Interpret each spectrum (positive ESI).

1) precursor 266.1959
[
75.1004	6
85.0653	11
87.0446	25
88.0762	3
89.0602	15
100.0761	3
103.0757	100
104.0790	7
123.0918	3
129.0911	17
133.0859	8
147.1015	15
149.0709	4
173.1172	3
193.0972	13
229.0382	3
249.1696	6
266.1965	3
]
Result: Best ion formula, uncertain: C12H28NO5+. Estimated probability 0.55. RT 2.9 min.
Fragment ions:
85.0653 = C5H9O+
87.0446 = C4H7O2+
89.0602 = C4H9O2+
103.0757 = C5H11O2+
129.0911 = C7H13O2+
147.1015 = C7H15O3+
249.1696 = C12H25O5+ (loss of NH3)
266.1965 = precursor
Chance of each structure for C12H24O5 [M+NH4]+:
28% 3-[2-[2-[2-(2-methoxyethoxy)ethoxy]ethoxy]ethoxy]prop-1-ene, C=CCOCCOCCOCCOCCOC
72% none of these

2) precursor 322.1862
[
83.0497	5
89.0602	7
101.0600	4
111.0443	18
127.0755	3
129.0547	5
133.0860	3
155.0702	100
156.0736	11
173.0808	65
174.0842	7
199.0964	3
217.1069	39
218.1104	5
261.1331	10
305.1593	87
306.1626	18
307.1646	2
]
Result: Tentatively 1,4,7,10,13-pentaoxacyclononadecane-14,19-dione, O=C1CCCCC(=O)OCCOCCOCCOCCO1 (C14H24O7, [M+NH4]+). Estimated probability 0.52. RT 3.0 min.
Fragment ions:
83.0497 = C5H7O+
89.0602 = C4H9O2+
111.0443 = C6H7O2+
129.0547 = C6H9O3+
261.1331 = C12H21O6+ (loss of C2H7NO)
305.1593 = C14H25O7+ (loss of NH3)
Chance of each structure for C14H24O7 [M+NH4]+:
52% 1,4,7,10,13-pentaoxacyclononadecane-14,19-dione, O=C1CCCCC(=O)OCCOCCOCCOCCO1
48% none of these

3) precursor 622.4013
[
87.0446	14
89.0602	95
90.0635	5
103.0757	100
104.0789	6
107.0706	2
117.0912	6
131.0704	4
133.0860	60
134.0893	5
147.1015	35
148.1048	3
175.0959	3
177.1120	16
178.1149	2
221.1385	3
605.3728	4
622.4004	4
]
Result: Tentatively COCCOCCOCCOCCOCCOCCOCCOCCOCCOCCOCCOCCOCCO (C27H56O14, [M+NH4]+). Likely class: Organooxygen compounds. Estimated probability 0.65. RT 2.9 min.
Fragment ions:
87.0446 = C4H7O2+
89.0602 = C4H9O2+
103.0757 = C5H11O2+
117.0912 = C6H13O2+
131.0704 = C6H11O3+
147.1015 = C7H15O3+
177.1120 = C8H17O4+
622.4004 = precursor
Chance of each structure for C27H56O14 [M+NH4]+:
65% COCCOCCOCCOCCOCCOCCOCCOCCOCCOCCOCCOCCOCCO
35% none of these

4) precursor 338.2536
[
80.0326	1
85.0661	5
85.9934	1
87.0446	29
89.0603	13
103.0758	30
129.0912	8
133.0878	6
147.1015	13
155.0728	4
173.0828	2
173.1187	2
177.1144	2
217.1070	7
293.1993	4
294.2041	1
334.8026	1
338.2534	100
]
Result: Best ion formula, uncertain: C16H36NO6+. Estimated probability 0.57. RT 3.0 min.
Fragment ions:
85.0661 = C5H9O+
87.0446 = C4H7O2+
89.0603 = C4H9O2+
103.0758 = C5H11O2+
129.0912 = C7H13O2+
147.1015 = C7H15O3+
173.1187 = C9H17O3+
177.1144 = C8H17O4+
293.1993 = C14H29O6+ (loss of C2H7N)
338.2534 = precursor
Chance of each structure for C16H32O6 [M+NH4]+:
13% C=CCOCCOCCOCCOCCOCCOC(C)C
9% C=CCOCCOCCOCCOCCOCCOCCC (in silico)
78% none of these

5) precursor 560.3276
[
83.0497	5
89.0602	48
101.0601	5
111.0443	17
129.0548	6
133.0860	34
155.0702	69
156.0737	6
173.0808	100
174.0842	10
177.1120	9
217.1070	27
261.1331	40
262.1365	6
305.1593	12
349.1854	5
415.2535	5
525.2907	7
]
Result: [M+NH4]+ of C24H46O13; a weak lead is O=C(O)CCCCC(=O)OCCOCCOCCOCCOCCOCCOCCOCCOCCO or something close to it. Estimated probability 0.51. RT 3.0 min.
Fragment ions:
83.0497 = C5H7O+
89.0602 = C4H9O2+
101.0601 = C5H9O2+
111.0443 = C6H7O2+
129.0548 = C6H9O3+
177.1120 = C8H17O4+
261.1331 = C12H21O6+
305.1593 = C14H25O7+
415.2535 = C18H39O10+
525.2907 = C24H45O12+ (loss of H2O + NH3)
Chance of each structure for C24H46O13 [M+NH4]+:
41% O=C(O)CCCCC(=O)OCCOCCOCCOCCOCCOCCOCCOCCOCCO
59% none of these

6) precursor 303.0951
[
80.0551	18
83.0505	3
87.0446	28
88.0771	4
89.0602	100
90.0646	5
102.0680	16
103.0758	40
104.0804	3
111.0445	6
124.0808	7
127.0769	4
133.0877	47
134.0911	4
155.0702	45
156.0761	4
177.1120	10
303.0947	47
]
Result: Small ions: 89.0602 C4H9O2+, 87.0446 C4H7O2+. Formula: undetermined. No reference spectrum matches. RT 2.9 min.

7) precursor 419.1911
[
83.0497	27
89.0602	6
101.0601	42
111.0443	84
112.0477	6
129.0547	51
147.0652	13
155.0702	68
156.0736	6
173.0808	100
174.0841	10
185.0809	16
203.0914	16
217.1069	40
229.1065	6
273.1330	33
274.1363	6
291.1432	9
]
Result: Likely formula C19H30O10 ([M+H]+, ion C19H31O10+). Estimated probability 0.77. RT 2.9 min.
Fragment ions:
83.0497 = C5H7O+
89.0602 = C4H9O2+
101.0601 = C5H9O2+
111.0443 = C6H7O2+
129.0547 = C6H9O3+
147.0652 = C6H11O4+
185.0809 = C9H13O4+
203.0914 = C9H15O5+
229.1065 = C11H17O5+
273.1330 = C13H21O6+
291.1432 = C13H23O7+

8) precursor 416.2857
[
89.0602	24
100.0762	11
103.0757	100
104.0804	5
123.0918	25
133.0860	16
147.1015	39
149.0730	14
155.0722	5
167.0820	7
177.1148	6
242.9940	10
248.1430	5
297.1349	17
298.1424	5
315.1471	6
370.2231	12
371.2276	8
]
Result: [M+NH4]+ of C18H38O9; a weak lead is COCCOCCOCCOCCOCCOCCOCCOCCOC or something close to it. Estimated probability 0.51. RT 2.9 min.
Fragment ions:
89.0602 = C4H9O2+
103.0757 = C5H11O2+
147.1015 = C7H15O3+
371.2276 = C16H35O9+ (loss of C2H7N)
Chance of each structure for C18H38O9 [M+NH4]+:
36% COCCOCCOCCOCCOCCOCCOCCOCCOC
64% none of these

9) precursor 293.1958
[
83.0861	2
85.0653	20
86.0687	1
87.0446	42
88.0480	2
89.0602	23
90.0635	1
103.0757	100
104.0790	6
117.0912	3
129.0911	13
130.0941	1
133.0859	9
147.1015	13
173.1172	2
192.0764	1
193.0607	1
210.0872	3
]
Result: Likely formula C14H28O6 ([M+H]+, ion C14H29O6+). Estimated probability 0.84. RT 3.0 min.
Fragment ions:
85.0653 = C5H9O+
87.0446 = C4H7O2+
89.0602 = C4H9O2+
103.0757 = C5H11O2+
129.0911 = C7H13O2+
147.1015 = C7H15O3+
Chance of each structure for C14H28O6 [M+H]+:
47% C=CCOCCOCCOCCOCCOCCOC
3% 2,12-dimethyl-1,4,7,10,13,16-hexaoxacyclooctadecane, CC1COCCOCCOCC(C)OCCOCCO1
50% none of these

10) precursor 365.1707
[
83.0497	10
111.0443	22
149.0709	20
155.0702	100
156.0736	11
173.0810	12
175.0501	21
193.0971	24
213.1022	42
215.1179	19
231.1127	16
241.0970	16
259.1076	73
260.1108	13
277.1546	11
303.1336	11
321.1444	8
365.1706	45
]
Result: Likely formula C18H24N2O6 ([M+H]+, ion C18H25N2O6+). Estimated probability 0.89. RT 3.0 min.
Fragment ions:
83.0497 = C5H7O+
111.0443 = C6H7O2+
149.0709 = C8H9N2O+
175.0501 = C9H7N2O2+
193.0971 = C10H13N2O2+
213.1022 = C13H13N2O+
215.1179 = C13H15N2O+
231.1127 = C13H15N2O2+
259.1076 = C14H15N2O3+
277.1546 = C15H21N2O3+ (loss of C3H4O3)
303.1336 = C16H19N2O4+ (loss of C2H6O2)
321.1444 = C16H21N2O5+ (loss of C2H4O)
365.1706 = precursor

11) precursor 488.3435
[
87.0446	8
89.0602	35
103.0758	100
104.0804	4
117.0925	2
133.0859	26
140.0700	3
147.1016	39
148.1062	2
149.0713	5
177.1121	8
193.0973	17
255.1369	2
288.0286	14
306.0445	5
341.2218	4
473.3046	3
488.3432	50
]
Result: Likely formula C22H46O10 ([M+NH4]+, ion C22H50NO10+). Likely class: Organooxygen compounds. A better scan would help confirm this. Estimated probability 0.84. RT 2.9 min.
Fragment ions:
87.0446 = C4H7O2+
89.0602 = C4H9O2+
103.0758 = C5H11O2+
147.1016 = C7H15O3+
177.1121 = C8H17O4+
488.3432 = precursor
Chance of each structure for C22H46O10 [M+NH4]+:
40% CCCOCCOCCOCCOCCOCCOCCOCCOCCOCCOC
11% COCCOCCOCCOCCOCCOCCOCCOCCOCCOC(C)C
49% none of these

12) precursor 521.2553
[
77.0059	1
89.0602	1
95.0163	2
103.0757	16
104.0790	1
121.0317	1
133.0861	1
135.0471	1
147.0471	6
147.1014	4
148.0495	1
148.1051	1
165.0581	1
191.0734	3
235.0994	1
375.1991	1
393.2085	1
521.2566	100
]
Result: Likely formula C22H42O12 ([M+Na]+, ion C22H42NaO12+). This ion alone may not settle the call. Estimated probability 0.90. RT 2.9 min.
Fragment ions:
89.0602 = C4H9O2+
103.0757 = C5H11O2+
147.1014 = C7H15O3+
235.0994 = C13H15O4+
375.1991 = C16H32NaO8+
393.2085 = C16H34NaO9+
521.2566 = precursor

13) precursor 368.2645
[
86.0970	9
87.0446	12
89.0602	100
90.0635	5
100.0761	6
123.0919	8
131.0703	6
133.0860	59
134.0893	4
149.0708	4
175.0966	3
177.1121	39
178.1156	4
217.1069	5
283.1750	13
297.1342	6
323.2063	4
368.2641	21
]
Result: Small ions: 89.0602 C4H9O2+, 87.0446 C4H7O2+, 86.0970 C5H12N+. Candidate ion formulas, none certain: C17H38NO7+ (70% of fragment height). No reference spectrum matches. RT 2.9 min.

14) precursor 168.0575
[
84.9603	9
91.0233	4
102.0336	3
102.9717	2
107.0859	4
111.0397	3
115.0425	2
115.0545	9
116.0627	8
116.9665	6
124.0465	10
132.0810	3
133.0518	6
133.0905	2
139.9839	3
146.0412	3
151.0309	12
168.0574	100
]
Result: Best ion formula, uncertain: C9H11ClN+. Possibly formed in the source. RT 2.9 min.

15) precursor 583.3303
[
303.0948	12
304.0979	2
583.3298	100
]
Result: Tentatively COCCOCCOCCOCCOCCOCCOCCOCCOCCOCCOCCOCCO (C25H52O13, [M+Na]+). Likely class: Organooxygen compounds. This ion alone may not settle the call. Estimated probability 0.65. RT 2.8 min.
Fragment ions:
303.0948 = C9H19O11+
583.3298 = precursor

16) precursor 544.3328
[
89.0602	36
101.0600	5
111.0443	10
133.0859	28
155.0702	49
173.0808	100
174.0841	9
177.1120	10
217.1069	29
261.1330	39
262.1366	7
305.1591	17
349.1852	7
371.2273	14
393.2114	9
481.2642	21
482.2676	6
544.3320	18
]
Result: [M+NH4]+ of C24H46O12; a weak lead is CCOCCOCCOCCOCCOCCOCCOCCOCCOC(=O)CCCCC(=O)O or something close to it. Estimated probability 0.51. RT 2.9 min.
Fragment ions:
89.0602 = C4H9O2+
101.0600 = C5H9O2+
111.0443 = C6H7O2+
177.1120 = C8H17O4+
261.1330 = C12H21O6+
371.2273 = C16H35O9+
481.2642 = C22H41O11+ (loss of C2H9NO)
544.3320 = precursor
Chance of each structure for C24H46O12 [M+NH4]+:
37% CCOCCOCCOCCOCCOCCOCCOCCOCCOC(=O)CCCCC(=O)O
63% none of these

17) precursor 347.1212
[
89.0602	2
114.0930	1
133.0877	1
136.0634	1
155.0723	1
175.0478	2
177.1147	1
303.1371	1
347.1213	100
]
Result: Small ions: 114.0930 C6H12NO+, 89.0602 C4H9O2+. Candidate ion formulas, none certain: C17H19N2O6+ (100% of fragment height). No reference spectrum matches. RT 2.8 min.

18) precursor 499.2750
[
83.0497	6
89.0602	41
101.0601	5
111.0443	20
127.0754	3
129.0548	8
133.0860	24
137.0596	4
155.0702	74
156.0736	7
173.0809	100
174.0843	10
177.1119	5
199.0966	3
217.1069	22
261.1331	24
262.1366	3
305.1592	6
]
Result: [M+H]+ of C22H42O12; a weak lead is O=C(O)CCCCC(=O)OCCOCCOCCOCCOCCOCCOCCOCCO or something close to it. Estimated probability 0.51. RT 2.9 min.
Fragment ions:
83.0497 = C5H7O+
89.0602 = C4H9O2+
101.0601 = C5H9O2+
111.0443 = C6H7O2+
129.0548 = C6H9O3+
137.0596 = C8H9O2+
177.1119 = C8H17O4+
261.1331 = C12H21O6+
305.1592 = C14H25O7+
Chance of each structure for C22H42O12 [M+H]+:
40% O=C(O)CCCCC(=O)OCCOCCOCCOCCOCCOCCOCCOCCO
4% O=C(CCCCC(=O)OCCOCCOCCOCCO)OCCOCCOCCOCCO
56% none of these

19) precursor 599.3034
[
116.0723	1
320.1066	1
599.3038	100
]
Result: Ion formula C25H52KO13+; adduct and structure open. This ion alone may not settle the call. RT 2.8 min.

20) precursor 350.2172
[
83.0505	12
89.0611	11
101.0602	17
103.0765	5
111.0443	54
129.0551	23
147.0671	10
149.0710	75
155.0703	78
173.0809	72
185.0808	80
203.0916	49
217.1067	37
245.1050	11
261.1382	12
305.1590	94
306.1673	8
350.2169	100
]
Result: Mass differences fit C2H7N to 305.1590. Candidate ion formulas, none certain: C16H32NO7+ (86% of fragment height). If C16H32NO7+: fragment formulas: 305.1590 C14H25O7+, 203.0916 C9H15O5+, 185.0808 C9H13O4+, 147.0671 C6H11O4+, 129.0551 C6H9O3+, 111.0443 C6H7O2+, 103.0765 C5H11O2+, 101.0602 C5H9O2+, 89.0611 C4H9O2+, 83.0505 C5H7O+. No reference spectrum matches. RT 3.0 min.

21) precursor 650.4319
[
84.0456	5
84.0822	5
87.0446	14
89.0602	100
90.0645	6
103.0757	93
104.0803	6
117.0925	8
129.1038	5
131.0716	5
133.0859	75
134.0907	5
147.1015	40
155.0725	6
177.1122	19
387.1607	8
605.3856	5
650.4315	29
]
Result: Likely formula C29H60O14 ([M+NH4]+, ion C29H64NO14+). Likely class: Organooxygen compounds. Estimated probability 0.85. RT 2.9 min.
Fragment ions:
87.0446 = C4H7O2+
89.0602 = C4H9O2+
103.0757 = C5H11O2+
117.0925 = C6H13O2+
131.0716 = C6H11O3+
147.1015 = C7H15O3+
177.1122 = C8H17O4+
650.4315 = precursor
Chance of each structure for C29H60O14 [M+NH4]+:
30% CCOCCOCCOCCOCCOCCOCCOCCOCCOCCOCCOCCOCCOCCOC
70% none of these

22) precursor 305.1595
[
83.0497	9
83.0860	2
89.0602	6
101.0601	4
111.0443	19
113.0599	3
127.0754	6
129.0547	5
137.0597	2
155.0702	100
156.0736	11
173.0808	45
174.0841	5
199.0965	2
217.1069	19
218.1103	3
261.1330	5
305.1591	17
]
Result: Likely formula C14H24O7 ([M+H]+, ion C14H25O7+). Estimated probability 0.87. RT 3.0 min.
Fragment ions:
83.0497 = C5H7O+
89.0602 = C4H9O2+
111.0443 = C6H7O2+
127.0754 = C7H11O2+
129.0547 = C6H9O3+
261.1330 = C12H21O6+ (loss of C2H4O)
305.1591 = precursor
Chance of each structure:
37% 1,4,7,10,13-pentaoxacyclononadecane-14,19-dione, O=C1CCCCC(=O)OCCOCCOCCOCCO1 as [M+H]+
8% bis[2-(2-hydroxyethoxy)ethyl] hexanedioate, O=C(CCCCC(=O)OCCOCCO)OCCOCCO as [M+H-H2O]+
55% none of these

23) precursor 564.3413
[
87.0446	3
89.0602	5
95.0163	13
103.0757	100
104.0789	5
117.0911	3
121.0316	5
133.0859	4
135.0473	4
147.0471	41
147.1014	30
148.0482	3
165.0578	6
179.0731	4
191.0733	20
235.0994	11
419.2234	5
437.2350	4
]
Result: Best ion formula, uncertain: C24H54NO11S+. Estimated probability 0.86. RT 3.0 min.
Fragment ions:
89.0602 = C4H9O2+
95.0163 = C2H7O2S+
103.0757 = C5H11O2+
121.0316 = C4H9O2S+
135.0473 = C5H11O2S+
147.0471 = C6H11O2S+
147.1014 = C7H15O3+
165.0578 = C6H13O3S+
191.0733 = C8H15O3S+

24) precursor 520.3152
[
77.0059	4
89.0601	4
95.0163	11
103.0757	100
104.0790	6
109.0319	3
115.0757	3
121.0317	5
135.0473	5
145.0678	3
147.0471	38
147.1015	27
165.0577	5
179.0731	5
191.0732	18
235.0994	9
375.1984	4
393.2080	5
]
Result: Best ion formula, uncertain: C22H50NO10S+. Estimated probability 0.85. RT 2.9 min.
Fragment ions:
95.0163 = C2H7O2S+
103.0757 = C5H11O2+
121.0317 = C4H9O2S+
135.0473 = C5H11O2S+
147.0471 = C6H11O2S+
147.1015 = C7H15O3+
165.0577 = C6H13O3S+
179.0731 = C7H15O3S+
191.0732 = C8H15O3S+

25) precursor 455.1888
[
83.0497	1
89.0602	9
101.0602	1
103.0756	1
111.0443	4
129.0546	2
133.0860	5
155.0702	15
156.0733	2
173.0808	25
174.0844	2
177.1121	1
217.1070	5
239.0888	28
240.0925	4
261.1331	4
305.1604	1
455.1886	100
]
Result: Tentatively Lactone G (AA-DEG), O=C1CCCCC(=O)OCCOCCO1 (C10H16O5, [2M+Na]+). This ion alone may not settle the call. Estimated probability 0.58. RT 2.9 min.
Fragment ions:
83.0497 = C5H7O+
89.0602 = C4H9O2+
101.0602 = C5H9O2+
103.0756 = C5H11O2+
111.0443 = C6H7O2+
129.0546 = C6H9O3+
455.1886 = precursor

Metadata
Sample origin: Homo sapiens
Instrument: Q Exactive
Study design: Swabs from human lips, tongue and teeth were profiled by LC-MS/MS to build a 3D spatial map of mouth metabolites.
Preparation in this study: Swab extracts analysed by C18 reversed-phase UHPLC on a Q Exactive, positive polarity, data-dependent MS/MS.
Material: mouth swab
Method: C18 RP-UHPLC, Q Exactive, positive mode
Project: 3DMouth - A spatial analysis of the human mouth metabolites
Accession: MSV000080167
